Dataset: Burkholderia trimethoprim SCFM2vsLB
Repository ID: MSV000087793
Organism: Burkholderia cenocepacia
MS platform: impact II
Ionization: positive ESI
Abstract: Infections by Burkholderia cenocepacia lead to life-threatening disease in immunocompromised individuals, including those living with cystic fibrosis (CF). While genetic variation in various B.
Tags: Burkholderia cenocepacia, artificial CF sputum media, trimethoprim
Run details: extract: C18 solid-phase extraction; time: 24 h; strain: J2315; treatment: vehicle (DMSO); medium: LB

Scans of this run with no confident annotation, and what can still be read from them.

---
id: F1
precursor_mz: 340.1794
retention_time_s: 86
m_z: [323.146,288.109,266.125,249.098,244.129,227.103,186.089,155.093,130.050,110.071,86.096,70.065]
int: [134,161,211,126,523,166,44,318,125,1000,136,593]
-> Low-mass fragments fit 86.096 C5H12N+, 70.065 C4H8N+.

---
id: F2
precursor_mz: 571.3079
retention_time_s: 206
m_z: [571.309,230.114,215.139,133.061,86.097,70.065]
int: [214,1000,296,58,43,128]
ion: ["precursor","C9H16N3O4+","C10H19N2O3+","C4H9N2O3+","C5H12N+","C4H8N+"]
-> Best ion formula, uncertain: C25H43N6O9+. Estimated probability 0.78.

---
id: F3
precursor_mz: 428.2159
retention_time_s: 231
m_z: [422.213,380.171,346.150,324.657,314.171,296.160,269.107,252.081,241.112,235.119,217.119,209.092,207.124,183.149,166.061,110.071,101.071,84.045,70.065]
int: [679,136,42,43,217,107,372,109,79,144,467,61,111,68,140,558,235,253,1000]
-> Low-mass fragments fit 101.071 C4H9N2O+, 70.065 C4H8N+.

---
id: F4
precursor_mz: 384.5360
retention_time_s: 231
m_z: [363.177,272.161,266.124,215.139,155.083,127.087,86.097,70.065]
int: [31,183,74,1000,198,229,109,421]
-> Low-mass fragments fit 86.097 C5H12N+, 70.065 C4H8N+.

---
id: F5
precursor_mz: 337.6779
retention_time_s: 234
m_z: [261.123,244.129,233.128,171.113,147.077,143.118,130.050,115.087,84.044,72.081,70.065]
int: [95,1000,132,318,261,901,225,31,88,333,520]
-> Low-mass fragments fit 72.081 C4H10N+, 70.065 C4H8N+.

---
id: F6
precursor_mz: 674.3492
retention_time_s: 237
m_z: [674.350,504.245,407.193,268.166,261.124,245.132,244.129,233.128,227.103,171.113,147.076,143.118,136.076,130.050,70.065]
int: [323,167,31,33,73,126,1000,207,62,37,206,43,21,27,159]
ion: ["precursor",null,null,null,"C14H17N2O3+",null,null,"C13H17N2O2+",null,null,"C5H11N2O3+","C7H15N2O+",null,null,"C4H8N+"]
-> [M+H]+ of C32H47N7O9; a weak lead is CC(N)C(=O)NC(C(=O)N1CCCC1C(=O)NC(Cc1ccc(O)cc1)C(=O)N1CCCC1C(=O)NC(CCC(N)=O)C(=O)O)C(C)C or something close to it. Estimated probability 0.51.
Candidates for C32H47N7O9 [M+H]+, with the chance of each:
CC(N)C(=O)NC(C(=O)N1CCCC1C(=O)NC(Cc1ccc(O)cc1)C(=O)N1CCCC1C(=O)NC(CCC(N)=O)C(=O)O)C(C)C (51%)
not listed (49%)

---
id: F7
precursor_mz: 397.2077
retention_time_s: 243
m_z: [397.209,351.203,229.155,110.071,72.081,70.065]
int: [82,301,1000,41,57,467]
ion: ["precursor","C17H27N4O4+","C11H21N2O3+","C5H8N3+","C4H10N+","C4H8N+"]
-> Ion C18H29N4O6+, likely [M+H]+ of C18H28N4O6; structure open. Estimated probability 0.79.
Candidates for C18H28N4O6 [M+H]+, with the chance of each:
CC(C)CC(NC(=O)C1CCCN1C(=O)CNC(=O)C1CCC(=O)N1)C(=O)O (in silico) (15%)
CCC(C)C(NC(=O)C1CCCN1C(=O)CNC(=O)C1CCC(=O)N1)C(=O)O (in silico) (4%)
not listed (81%)

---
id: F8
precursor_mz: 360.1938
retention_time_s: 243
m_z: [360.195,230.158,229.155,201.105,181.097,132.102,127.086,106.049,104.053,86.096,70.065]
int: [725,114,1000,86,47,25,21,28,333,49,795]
ion: ["precursor",null,"C11H21N2O3+","C9H17N2OS+","C9H13N2O2+",null,null,null,"C4H10NS+","C5H12N+","C4H8N+"]
-> Ion C16H30N3O4S+, likely [M+H]+ of C16H29N3O4S; structure open. Estimated probability 0.88.
Candidates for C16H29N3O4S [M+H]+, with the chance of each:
Met-Pro-Leu, CSCCC(N)C(=O)N1CCCC1C(=O)NC(CC(C)C)C(=O)O (20%)
Met-Pro-Ile, CCC(C)C(NC(=O)C1CCCN1C(=O)C(N)CCSC)C(=O)O (17%)
not listed (63%)

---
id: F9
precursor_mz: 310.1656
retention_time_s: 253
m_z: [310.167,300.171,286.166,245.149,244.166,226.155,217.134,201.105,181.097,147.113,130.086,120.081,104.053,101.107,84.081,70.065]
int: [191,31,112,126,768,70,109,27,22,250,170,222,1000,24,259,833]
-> Low-mass fragments fit 84.081 C5H10N+, 70.065 C4H8N+.

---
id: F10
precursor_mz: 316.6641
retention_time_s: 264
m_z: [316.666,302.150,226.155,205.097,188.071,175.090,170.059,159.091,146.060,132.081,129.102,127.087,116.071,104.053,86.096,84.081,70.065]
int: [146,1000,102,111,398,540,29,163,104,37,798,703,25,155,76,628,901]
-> Low-mass fragments fit 86.096 C5H12N+, 84.081 C5H10N+, 70.065 C4H8N+.

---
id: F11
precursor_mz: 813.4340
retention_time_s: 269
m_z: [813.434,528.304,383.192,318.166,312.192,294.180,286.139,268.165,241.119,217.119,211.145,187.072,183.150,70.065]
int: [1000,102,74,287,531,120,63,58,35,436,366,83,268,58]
ion: ["precursor",null,null,null,null,null,null,"C13H22N3O3+",null,null,"C11H19N2O2+",null,"C10H19N2O+","C4H8N+"]
-> Best ion formula, uncertain: C36H61N8O13+. Estimated probability 0.69.

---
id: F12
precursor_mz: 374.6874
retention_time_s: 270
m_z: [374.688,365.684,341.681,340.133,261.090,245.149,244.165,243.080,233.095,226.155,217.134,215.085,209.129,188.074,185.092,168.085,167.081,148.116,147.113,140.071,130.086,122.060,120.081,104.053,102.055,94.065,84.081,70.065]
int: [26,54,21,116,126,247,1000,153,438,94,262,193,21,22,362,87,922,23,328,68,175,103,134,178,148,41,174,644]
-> Low-mass fragments fit 102.055 C4H8NO2+, 84.081 C5H10N+, 70.065 C4H8N+.

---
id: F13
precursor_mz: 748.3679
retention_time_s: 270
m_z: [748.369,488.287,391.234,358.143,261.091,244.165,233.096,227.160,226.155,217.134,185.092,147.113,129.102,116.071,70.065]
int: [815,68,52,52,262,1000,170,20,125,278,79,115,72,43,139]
ion: ["precursor",null,null,null,null,"C11H22N3O3+",null,null,"C11H20N3O2+","C13H17N2O+","C8H13N2O3+","C6H15N2O2+","C6H13N2O+","C5H10NO2+","C4H8N+"]
-> Likely CSCCC(NC(=O)C(N)CCC(=O)O)C(=O)N1CCCC1C(=O)NC(Cc1ccccc1)C(=O)N1CCCC1C(=O)NC(CCCCN)C(=O)O or a close isomer (C35H53N7O9S, [M+H]+). Likely class: Polypeptides. Estimated probability 0.76.
Candidates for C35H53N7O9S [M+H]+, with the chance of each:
CSCCC(NC(=O)C(N)CCC(=O)O)C(=O)N1CCCC1C(=O)NC(Cc1ccccc1)C(=O)N1CCCC1C(=O)NC(CCCCN)C(=O)O (76%)
not listed (24%)

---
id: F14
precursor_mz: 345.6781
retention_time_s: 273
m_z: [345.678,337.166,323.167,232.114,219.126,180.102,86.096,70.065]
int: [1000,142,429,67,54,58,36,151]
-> Low-mass fragments fit 86.096 C5H12N+, 70.065 C4H8N+.

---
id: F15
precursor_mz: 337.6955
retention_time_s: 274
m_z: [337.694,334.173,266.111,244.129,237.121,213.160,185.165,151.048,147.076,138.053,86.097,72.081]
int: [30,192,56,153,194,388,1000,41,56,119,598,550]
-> Low-mass fragments fit 86.097 C5H12N+, 72.081 C4H10N+.

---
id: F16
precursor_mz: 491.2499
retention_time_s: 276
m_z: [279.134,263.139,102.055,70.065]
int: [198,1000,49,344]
ion: ["C14H19N2O4+","C14H19N2O3+","C4H8NO2+","C4H8N+"]
-> Best ion formula, uncertain: C24H35N4O7+. Estimated probability 0.67.
Candidates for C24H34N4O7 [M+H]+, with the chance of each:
CCC(C)C(NC(=O)C(N)CC(=O)O)C(=O)N1CCCC1C(=O)NC(Cc1ccccc1)C(=O)O (37%)
not listed (63%)

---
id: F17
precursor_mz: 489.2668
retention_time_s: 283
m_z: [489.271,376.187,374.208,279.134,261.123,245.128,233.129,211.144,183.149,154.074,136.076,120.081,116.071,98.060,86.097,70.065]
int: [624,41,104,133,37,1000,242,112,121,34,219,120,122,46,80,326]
ion: ["precursor",null,"C20H28N3O4+","C14H19N2O4+",null,"C14H17N2O2+","C13H17N2O2+","C11H19N2O2+","C10H19N2O+",null,"C8H10NO+","C8H10N+","C5H10NO2+","C5H8NO+","C5H12N+","C4H8N+"]
-> [M+H]+ of C25H36N4O6; a weak lead is CC(C)CC(N)C(=O)N1CCCC1C(=O)NC(Cc1ccc(O)cc1)C(=O)N1CCCC1C(=O)O or something close to it. Likely class: Polypeptides. Estimated probability 0.51.
Candidates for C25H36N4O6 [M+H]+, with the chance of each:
CC(C)CC(N)C(=O)N1CCCC1C(=O)NC(Cc1ccc(O)cc1)C(=O)N1CCCC1C(=O)O (11%)
not listed (89%)

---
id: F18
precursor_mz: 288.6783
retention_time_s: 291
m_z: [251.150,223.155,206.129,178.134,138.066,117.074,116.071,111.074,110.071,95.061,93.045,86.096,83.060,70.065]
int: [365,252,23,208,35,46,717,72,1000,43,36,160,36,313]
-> Low-mass fragments fit 86.096 C5H12N+, 70.065 C4H8N+.

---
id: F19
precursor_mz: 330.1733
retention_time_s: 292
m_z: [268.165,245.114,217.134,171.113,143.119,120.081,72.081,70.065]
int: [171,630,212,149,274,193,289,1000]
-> Low-mass fragments fit 72.081 C4H10N+, 70.065 C4H8N+.
